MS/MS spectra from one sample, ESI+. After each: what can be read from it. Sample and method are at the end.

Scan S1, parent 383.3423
383.342(100) "precursor" / 187.123(22) "C12H15N2+ loss of C14H28" / 188.125(6) / 186.114(4) / 368.316(2) / 199.124(2) / 213.134(2) / 200.130(2) / 87.045(1) / 171.095(1) / 381.225(1) / 174.114(1) / 173.108(1) / 351.668(1) / 381.314(1) / 131.070(1) / 90.898(1) / 297.230(1)
Call: Ion formula probably C26H43N2+. A better scan would help confirm this. tR 9.7 min.

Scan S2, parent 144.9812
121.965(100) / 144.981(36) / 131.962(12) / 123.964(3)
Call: Likely inorganic or metal-containing ion. tR 9.8 min.

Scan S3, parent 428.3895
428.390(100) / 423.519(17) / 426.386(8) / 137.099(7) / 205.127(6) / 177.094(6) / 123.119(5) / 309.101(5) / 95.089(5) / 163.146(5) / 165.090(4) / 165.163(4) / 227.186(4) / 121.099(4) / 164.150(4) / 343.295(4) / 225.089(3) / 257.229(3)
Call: Low-mass fragments fit 165.163 C12H21+. tR 9.7 min.

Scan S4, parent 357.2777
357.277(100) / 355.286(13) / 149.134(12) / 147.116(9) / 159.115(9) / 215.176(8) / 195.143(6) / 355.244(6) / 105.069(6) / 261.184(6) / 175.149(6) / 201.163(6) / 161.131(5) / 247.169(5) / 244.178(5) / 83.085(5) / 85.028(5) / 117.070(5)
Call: Ion formula probably C24H37O2+. tR 9.9 min.

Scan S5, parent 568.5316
508.507(100) "C33H66NO2+ loss of C2H4O2" / 568.529(72) "precursor" / 490.505(45) / 266.285(41) / 509.516(41) / 550.522(39) / 252.267(28) "C17H34N+" / 284.291(21) / 551.521(18) / 284.269(17) / 327.330(16) / 242.245(14) "C15H32NO+" / 341.353(14) / 295.230(13) / 526.534(11) / 326.299(11) / 282.287(10) / 552.544(10)
Call: Ion formula probably C35H70NO4+. tR 9.9 min.

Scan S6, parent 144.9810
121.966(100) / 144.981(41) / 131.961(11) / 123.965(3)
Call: Likely inorganic or metal-containing ion. tR 10.0 min.

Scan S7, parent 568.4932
264.268(100) "C18H34N+" / 326.268(96) "C19H36NO3+" / 282.278(91) "C18H36NO+" / 344.278(46) "C19H38NO4+" / 265.273(43) / 548.503(37) / 550.518(37) / 312.255(36) / 568.497(34) "precursor" / 251.236(30) "C17H31O+" / 330.263(28) "C18H36NO4+" / 135.120(26) / 237.224(24) / 300.293(24) / 565.577(22) / 284.293(21) "C18H38NO+" / 283.281(17) / 327.279(17)
Call: Ion formula probably C34H66NO5+. tR 9.7 min.
Candidates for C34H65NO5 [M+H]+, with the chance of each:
CC(C)CCCCCCCCCCCC(=O)OC(CCCCCCCCCCCC(C)C)CC(=O)NCC(=O)O (0.14)
CCCCCCCCCCCCCCC(CC(=O)NCC(=O)O)OC(=O)CCCCCCCCCCCC(C)C (0.04)
2-(8-hexadecanoyloxyhexadecanoylamino)acetic acid, CCCCCCCCCCCCCCCC(=O)OC(CCCCCCCC)CCCCCCC(=O)NCC(=O)O (0.03)
not listed (0.79)

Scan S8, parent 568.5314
508.509(100) "C33H66NO2+ loss of C2H4O2" / 568.532(83) "precursor" / 550.518(56) "C35H68NO3+ loss of H2O" / 266.284(46) "C18H36N+" / 509.512(34) / 490.496(25) "C33H64NO+ loss of C2H6O3" / 551.523(20) / 242.247(18) "C15H32NO+" / 267.287(13) / 327.308(12) / 252.268(10) "C17H34N+" / 344.313(9) "C20H42NO3+" / 526.523(8) / 565.569(8) / 566.561(8) / 253.276(7) / 284.291(6) "C18H38NO+" / 565.471(6)
Call: Ion formula probably C35H70NO4+. A better scan would help confirm this. tR 9.9 min.
Candidates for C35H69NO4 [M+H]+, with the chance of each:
CCCCCCCCCCCCCC=CC(O)C(CO)NC(=O)CCCCCCCCCCCCCCCOC (0.22)
not listed (0.78)

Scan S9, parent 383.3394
383.343(100) "precursor" / 187.122(49) "C12H15N2+ loss of C14H28" / 381.321(11) / 172.099(8) / 199.125(7) / 186.114(6) / 215.150(3) / 101.071(3) / 200.138(3) / 211.127(3) / 171.091(3) "C11H11N2+" / 174.117(3) / 368.317(3) / 214.249(3) / 160.102(3) / 252.189(3) / 273.251(3) / 367.255(3)
Call: Ion formula probably C26H43N2+. A better scan would help confirm this. tR 9.7 min.

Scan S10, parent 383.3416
383.339(100) "precursor" / 187.123(48) "C12H15N2+ loss of C14H28" / 188.124(10) / 200.124(5) / 186.114(4) / 213.136(4) "C14H17N2+ loss of C12H26" / 368.314(4) / 172.097(3) / 372.185(3) / 185.107(3) "C12H13N2+ loss of C14H30" / 74.912(2) / 130.053(2) / 173.106(2) "C11H13N2+" / 261.095(2) / 131.075(2) / 187.820(2) / 185.089(2) / 123.090(2)
Call: Ion formula probably C26H43N2+. A better scan would help confirm this. tR 9.7 min.

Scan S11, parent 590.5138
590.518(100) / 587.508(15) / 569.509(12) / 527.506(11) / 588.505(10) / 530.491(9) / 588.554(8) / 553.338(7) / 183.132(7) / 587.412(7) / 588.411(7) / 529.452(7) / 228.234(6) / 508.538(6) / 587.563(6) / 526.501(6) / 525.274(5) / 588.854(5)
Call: Precursor loses C2H4O2 to 530.491. tR 9.8 min.

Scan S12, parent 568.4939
326.268(100) "C19H36NO3+" / 344.280(45) "C19H38NO4+" / 552.522(32) / 312.251(28) "C18H34NO3+" / 284.293(27) "C18H38NO+" / 266.285(22) / 95.082(21) / 251.236(20) "C17H31O+" / 282.282(20) / 568.491(17) "precursor" / 326.311(14) / 485.366(13) / 548.517(13) / 330.262(12) "C18H36NO4+" / 149.130(12) "C11H17+" / 268.262(12) "C17H34NO+" / 508.475(11) / 155.107(11)
Call: Ion formula probably C34H66NO5+. tR 9.7 min.
Candidates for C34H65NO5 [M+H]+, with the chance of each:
CC(C)CCCCCCCCCCCC(=O)OC(CCCCCCCCCCCC(C)C)CC(=O)NCC(=O)O (0.14)
2-(8-hexadecanoyloxyhexadecanoylamino)acetic acid, CCCCCCCCCCCCCCCC(=O)OC(CCCCCCCC)CCCCCCC(=O)NCC(=O)O (0.04)
CCCCCCCCCCCCCCC(CC(=O)NCC(=O)O)OC(=O)CCCCCCCCCCCC(C)C (0.03)
not listed (0.79)

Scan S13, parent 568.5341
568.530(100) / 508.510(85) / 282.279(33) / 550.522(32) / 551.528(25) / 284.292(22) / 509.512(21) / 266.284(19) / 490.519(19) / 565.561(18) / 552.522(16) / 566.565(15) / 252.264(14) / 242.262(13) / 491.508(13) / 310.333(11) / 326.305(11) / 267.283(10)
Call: Precursor loses H2O to 550.522, C2H4O2 to 508.510. tR 9.8 min.

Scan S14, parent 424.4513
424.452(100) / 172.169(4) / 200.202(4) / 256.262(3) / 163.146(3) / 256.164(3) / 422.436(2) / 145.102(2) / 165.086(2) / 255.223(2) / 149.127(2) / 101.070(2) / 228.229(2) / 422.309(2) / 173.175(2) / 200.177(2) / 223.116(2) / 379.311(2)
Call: Ion formula probably C28H58NO+. A better scan would help confirm this. tR 10.0 min.

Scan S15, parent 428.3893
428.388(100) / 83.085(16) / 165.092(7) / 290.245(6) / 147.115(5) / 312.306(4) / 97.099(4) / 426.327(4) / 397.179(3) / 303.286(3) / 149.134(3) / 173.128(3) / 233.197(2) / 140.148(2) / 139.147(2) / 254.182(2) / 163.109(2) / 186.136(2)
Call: Ion formula probably C29H50NO+. This ion alone may not settle the call. tR 9.7 min.

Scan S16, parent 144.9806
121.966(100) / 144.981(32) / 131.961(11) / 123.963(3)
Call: Likely inorganic or metal-containing ion. tR 9.9 min.

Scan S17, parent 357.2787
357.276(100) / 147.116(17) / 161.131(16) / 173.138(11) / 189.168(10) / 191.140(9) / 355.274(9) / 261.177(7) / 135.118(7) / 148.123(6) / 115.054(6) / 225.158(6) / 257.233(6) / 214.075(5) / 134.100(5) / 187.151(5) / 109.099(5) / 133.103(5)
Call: Ion formula C24H37O2+; adduct and structure open. tR 10.0 min.

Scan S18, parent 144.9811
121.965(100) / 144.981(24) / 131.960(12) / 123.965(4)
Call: Likely inorganic or metal-containing ion. tR 9.7 min.

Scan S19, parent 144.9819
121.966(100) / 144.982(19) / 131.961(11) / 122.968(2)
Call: Likely inorganic or metal-containing ion. tR 9.7 min.

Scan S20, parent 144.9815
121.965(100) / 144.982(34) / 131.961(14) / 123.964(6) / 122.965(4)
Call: Likely inorganic or metal-containing ion. tR 9.8 min.

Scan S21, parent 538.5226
264.267(100) "C18H34N+" / 521.512(43) / 282.281(41) / 520.508(37) "C34H66NO2+ loss of H2O" / 502.502(11) / 270.288(11) / 265.271(10) / 252.263(7) / 280.276(7) / 253.267(7) / 110.094(7) / 253.241(7) / 267.330(7) / 520.707(6) / 268.264(5) "C17H34NO+" / 536.432(5) / 252.227(5) / 490.521(4)
Call: Tentatively the lipid Cer 34:1;O2 (C34H67NO3, [M+H]+). tR 9.9 min.

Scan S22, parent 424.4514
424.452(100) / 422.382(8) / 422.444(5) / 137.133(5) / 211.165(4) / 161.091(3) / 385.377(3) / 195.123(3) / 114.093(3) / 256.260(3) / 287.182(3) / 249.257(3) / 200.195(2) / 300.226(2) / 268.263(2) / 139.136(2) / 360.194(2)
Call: Ion formula probably C28H58NO+. A better scan would help confirm this. tR 9.9 min.

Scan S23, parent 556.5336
538.521(100) "C34H68NO3+ loss of H2O" / 556.529(76) "precursor" / 494.494(68) "C32H64NO2+ loss of C2H6O2" / 554.512(35) / 495.491(30) / 539.522(25) / 124.085(18) / 284.295(18) "C18H38NO+" / 266.282(17) "C18H36N+" / 536.500(16) / 242.248(14) "C15H32NO+" / 272.255(14) "C16H34NO2+" / 553.540(14) / 254.288(13) / 270.279(13) "C17H36NO+" / 553.475(12) / 267.287(9) / 554.449(9)
Call: Tentatively the lipid Cer 34:0;O3 (C34H69NO4, [M+H]+). A better scan would help confirm this. tR 9.8 min.

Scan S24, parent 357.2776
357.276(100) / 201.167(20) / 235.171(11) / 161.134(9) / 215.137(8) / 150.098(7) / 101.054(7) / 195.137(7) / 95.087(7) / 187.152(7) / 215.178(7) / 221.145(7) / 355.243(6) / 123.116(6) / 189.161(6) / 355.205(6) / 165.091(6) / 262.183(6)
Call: Ion formula probably C24H37O2+. tR 9.9 min.

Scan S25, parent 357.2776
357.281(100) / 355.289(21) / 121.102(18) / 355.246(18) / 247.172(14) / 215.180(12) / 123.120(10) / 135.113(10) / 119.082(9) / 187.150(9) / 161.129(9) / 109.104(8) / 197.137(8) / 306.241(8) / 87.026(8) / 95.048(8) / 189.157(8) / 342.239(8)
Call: Low-mass fragments fit 121.102 C9H13+. tR 9.7 min.

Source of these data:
Sample origin: Homo sapiens
MS platform: maXis impact HD
Sample: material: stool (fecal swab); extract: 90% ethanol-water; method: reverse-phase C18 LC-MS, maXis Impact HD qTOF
Data set: American Gut Phase 1 - Metabolomics
